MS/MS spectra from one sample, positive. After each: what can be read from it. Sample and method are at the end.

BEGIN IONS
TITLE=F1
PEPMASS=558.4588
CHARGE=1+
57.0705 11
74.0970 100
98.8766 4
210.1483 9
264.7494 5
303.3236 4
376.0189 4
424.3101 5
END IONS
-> Low-mass fragments fit 74.0970 C4H12N+, 57.0705 C4H9+. Formula: undetermined. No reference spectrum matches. It comes off at 5.6 min.

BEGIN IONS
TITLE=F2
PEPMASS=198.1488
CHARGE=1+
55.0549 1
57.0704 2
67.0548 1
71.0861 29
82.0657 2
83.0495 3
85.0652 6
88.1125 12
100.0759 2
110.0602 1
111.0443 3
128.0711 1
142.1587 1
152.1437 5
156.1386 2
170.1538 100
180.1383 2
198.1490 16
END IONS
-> Mass differences fit CO to 170.1538. Tentatively 6-oxo-6-(pentylamino)hexanoic acid, CCCCCNC(=O)CCCCC(=O)O or a related isomer (C11H21NO3, [M+H-H2O]+). Estimated probability 0.51. It comes off at 5.8 min.
Possible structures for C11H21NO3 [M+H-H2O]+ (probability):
  35% 6-oxo-6-(pentylamino)hexanoic acid, CCCCCNC(=O)CCCCC(=O)O
  16% 6-(2-methylbutylamino)-6-oxohexanoic acid, CCC(C)CNC(=O)CCCCC(=O)O
  5% 6-(3-methylbutylamino)-6-oxohexanoic acid, CC(C)CCNC(=O)CCCCC(=O)O
  44% none of these

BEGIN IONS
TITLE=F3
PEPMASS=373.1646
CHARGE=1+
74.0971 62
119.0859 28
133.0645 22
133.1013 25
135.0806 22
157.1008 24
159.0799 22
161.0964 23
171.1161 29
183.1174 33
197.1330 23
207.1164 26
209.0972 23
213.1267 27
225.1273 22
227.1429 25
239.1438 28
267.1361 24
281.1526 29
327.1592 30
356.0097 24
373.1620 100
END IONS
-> Mass differences fit CH2O2 to 327.1592, C6H8O6 to 197.1330. Composition C21H25O6+; not identified further. Estimated probability 0.92. It comes off at 6.2 min.

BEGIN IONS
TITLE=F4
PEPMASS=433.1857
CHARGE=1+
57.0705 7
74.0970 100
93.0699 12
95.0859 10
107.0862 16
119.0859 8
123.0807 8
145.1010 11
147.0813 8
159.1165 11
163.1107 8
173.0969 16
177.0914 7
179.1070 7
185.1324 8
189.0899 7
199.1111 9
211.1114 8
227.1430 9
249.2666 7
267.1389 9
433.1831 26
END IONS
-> Tentative composition C23H29O8+. It comes off at 6.6 min.

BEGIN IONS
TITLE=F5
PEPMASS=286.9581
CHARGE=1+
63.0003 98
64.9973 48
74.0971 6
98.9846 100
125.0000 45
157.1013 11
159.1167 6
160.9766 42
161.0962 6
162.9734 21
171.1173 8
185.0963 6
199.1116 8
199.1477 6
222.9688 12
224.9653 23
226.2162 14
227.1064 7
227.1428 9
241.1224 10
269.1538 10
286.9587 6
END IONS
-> Formula: undetermined. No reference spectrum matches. It comes off at 6.7 min.

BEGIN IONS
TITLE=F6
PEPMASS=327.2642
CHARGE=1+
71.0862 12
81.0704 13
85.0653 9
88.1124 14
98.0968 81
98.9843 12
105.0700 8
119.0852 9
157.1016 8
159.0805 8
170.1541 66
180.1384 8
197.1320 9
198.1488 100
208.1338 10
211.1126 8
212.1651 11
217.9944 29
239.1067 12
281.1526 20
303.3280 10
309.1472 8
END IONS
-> Likely formula C18H34N2O3 ([M+H]+, ion C18H35N2O3+). Estimated probability 0.81. It comes off at 6.8 min.

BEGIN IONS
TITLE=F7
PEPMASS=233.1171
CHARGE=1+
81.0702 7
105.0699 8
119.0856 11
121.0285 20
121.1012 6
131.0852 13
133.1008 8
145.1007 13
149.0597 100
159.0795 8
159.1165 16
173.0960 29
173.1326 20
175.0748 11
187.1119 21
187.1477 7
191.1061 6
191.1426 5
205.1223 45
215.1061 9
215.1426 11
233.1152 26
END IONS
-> Mass differences fit CO to 205.1223, CH2O2 to 187.1119, C2H4O2 to 173.0960, C2H2O3 to 159.1165. Likely formula C14H18O4 ([M+H-H2O]+, ion C14H17O3+). A better scan would help confirm this. Estimated probability 0.90. It comes off at 7.4 min.
Possible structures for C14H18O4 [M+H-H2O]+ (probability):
  8% 6-(4-ethoxyphenyl)-6-oxohexanoic acid, CCOc1ccc(C(=O)CCCCC(=O)O)cc1
  3% 5-(4-ethoxyphenyl)-3-methyl-5-oxopentanoic acid, CCOc1ccc(C(=O)CC(C)CC(=O)O)cc1
  89% none of these

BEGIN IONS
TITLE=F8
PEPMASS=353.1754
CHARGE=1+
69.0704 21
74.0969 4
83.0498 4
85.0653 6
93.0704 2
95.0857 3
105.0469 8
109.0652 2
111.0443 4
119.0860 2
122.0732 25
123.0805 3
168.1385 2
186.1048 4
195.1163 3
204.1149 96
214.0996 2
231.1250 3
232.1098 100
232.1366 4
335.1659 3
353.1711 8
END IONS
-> Likely formula C16H30Cl2N2O2 ([M+H]+, ion C16H31Cl2N2O2+). Estimated probability 0.87. It comes off at 7.4 min.
Possible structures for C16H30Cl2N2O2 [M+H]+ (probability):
  14% O=C(CCCCC(=O)NCCCCCCl)NCCCCCCl (in silico)
  86% none of these

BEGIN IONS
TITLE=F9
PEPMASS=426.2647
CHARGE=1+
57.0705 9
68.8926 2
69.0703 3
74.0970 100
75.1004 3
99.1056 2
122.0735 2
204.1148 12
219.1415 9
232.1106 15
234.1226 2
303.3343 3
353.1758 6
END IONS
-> Low-mass fragments fit 74.0970 C4H12N+. Tentative formulas, best first: C26H36NO4+ (58% of fragment height). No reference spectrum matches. It comes off at 7.4 min.

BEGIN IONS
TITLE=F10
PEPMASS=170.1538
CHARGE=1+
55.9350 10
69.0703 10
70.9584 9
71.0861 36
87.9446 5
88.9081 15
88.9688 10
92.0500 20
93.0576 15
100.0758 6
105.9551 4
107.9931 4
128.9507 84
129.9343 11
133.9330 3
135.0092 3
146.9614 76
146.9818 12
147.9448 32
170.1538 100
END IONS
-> Tentative composition C10H20NO+. It comes off at 7.5 min.

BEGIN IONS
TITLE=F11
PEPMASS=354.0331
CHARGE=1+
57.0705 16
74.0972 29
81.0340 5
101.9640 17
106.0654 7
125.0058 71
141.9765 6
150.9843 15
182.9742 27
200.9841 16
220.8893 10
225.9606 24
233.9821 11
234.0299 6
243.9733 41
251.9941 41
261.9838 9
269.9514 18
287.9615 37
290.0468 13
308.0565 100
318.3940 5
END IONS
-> Likely inorganic or metal-containing ion. Estimated probability 0.80. It comes off at 7.7 min.

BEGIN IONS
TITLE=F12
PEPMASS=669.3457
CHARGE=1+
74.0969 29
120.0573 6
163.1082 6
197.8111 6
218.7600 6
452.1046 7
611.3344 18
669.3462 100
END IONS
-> Composition C32H54NaO13+; not identified further. This ion alone may not settle the call. It comes off at 7.9 min.

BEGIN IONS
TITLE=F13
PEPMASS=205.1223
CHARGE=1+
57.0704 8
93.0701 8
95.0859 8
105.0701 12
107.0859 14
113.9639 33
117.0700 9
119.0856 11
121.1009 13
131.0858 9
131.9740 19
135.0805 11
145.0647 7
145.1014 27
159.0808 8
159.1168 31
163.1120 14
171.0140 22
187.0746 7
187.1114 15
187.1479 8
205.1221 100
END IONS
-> Mass differences fit H2O to 187.1114, C2H2O to 163.1120, CH2O2 to 159.1168, C2H4O2 to 145.1014. Composition C13H17O2+; not identified further. Estimated probability 1.00. It comes off at 8.1 min.

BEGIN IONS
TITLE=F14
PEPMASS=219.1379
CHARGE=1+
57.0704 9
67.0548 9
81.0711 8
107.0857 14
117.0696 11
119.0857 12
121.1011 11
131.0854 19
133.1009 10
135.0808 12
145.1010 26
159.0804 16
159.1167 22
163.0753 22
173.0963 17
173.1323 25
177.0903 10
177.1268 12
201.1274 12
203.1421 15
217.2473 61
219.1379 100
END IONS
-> Mass differences fit CH2O2 to 173.1323, C2H6O to 173.0963, C4H8 to 163.0753, C2H4O2 to 159.1167. Composition C14H19O2+; not identified further. Estimated probability 0.99. It comes off at 8.2 min.

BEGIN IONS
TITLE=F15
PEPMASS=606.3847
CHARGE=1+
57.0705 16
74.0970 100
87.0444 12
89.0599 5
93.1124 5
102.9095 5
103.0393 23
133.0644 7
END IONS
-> Tentative composition C30H56NO11+. A better scan would help confirm this. Estimated probability 0.82. It comes off at 8.4 min.

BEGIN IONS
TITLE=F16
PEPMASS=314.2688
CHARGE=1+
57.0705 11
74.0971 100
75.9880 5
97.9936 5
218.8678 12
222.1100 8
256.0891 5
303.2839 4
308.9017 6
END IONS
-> Likely formula C18H35NO3 ([M+H]+, ion C18H36NO3+). Estimated probability 0.78. It comes off at 8.5 min.

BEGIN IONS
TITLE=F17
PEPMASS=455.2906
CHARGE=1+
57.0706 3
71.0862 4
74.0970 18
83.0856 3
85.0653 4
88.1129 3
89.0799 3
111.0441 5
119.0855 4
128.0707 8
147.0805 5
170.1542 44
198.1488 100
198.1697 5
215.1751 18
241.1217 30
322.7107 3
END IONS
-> Tentative composition C27H39N2O4+. Estimated probability 0.85. It comes off at 8.6 min.

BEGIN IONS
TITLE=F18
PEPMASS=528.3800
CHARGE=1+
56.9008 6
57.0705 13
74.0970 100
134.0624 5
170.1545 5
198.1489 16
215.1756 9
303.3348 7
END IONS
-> Low-mass fragments fit 74.0970 C4H12N+. Tentative formulas, best first: C31H50N3O4+ (63% of fragment height). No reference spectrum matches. It comes off at 8.6 min.

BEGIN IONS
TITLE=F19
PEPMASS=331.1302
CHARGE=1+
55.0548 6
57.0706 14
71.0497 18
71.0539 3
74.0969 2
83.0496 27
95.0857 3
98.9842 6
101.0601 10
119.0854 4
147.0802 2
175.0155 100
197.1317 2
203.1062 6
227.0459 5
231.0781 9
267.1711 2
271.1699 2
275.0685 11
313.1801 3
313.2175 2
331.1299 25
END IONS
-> Mass differences fit C4H8 to 275.0685. Low-mass fragments fit 101.0601 C5H9O2+, 83.0496 C5H7O+, 71.0497 C4H7O+. Tentative formulas, best first: C15H24O6P+ (66% of fragment height); C20H20NaO3+ (66% of fragment height). If right, neutral C15H23O6P, [M+H]+. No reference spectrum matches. It comes off at 9.1 min.

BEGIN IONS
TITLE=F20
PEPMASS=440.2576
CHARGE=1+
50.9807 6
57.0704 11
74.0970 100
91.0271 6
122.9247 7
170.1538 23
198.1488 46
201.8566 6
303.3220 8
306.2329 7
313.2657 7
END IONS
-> Low-mass fragments fit 74.0970 C4H12N+, 57.0704 C4H9+. Tentative formulas, best first: C22H38N3O4S+ (53% of fragment height). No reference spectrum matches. It comes off at 9.1 min.

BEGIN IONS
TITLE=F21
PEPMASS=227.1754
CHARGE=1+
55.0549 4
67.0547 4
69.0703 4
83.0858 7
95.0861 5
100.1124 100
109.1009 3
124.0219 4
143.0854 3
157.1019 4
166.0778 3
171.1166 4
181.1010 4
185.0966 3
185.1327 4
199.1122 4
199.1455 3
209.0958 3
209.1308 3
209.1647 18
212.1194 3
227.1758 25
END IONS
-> Mass differences fit H2O to 209.1647. Likely formula C12H22N2O2 ([M+H]+, ion C12H23N2O2+). Estimated probability 0.78. It comes off at 9.3 min.

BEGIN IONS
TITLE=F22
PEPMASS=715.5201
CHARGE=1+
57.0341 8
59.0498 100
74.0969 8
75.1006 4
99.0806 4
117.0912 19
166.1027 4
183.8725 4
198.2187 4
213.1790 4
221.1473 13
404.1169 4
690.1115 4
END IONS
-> Tentatively PPG (12), CC(O)COC(C)COC(C)COC(C)COC(C)COC(C)COC(C)COC(C)COC(C)COC(C)COC(C)COC(C)CO (C36H74O13, [M+H]+). A better scan would help confirm this. Estimated probability 0.57. It comes off at 9.4 min.
Possible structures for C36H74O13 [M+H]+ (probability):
  57% PPG (12), CC(O)COC(C)COC(C)COC(C)COC(C)COC(C)COC(C)COC(C)COC(C)COC(C)COC(C)COC(C)CO
  43% none of these

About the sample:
Source given for the study: environmental samples
Mass spectrometer: Q Exactive
Study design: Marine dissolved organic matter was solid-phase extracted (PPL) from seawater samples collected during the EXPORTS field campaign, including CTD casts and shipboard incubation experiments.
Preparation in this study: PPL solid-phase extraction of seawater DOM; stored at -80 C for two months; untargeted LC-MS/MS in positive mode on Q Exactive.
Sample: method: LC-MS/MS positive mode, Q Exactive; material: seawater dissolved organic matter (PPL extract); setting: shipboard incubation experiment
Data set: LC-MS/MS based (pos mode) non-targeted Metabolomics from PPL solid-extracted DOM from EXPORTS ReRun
Keywords: dom, EXPORTS, Marine Metabolomics
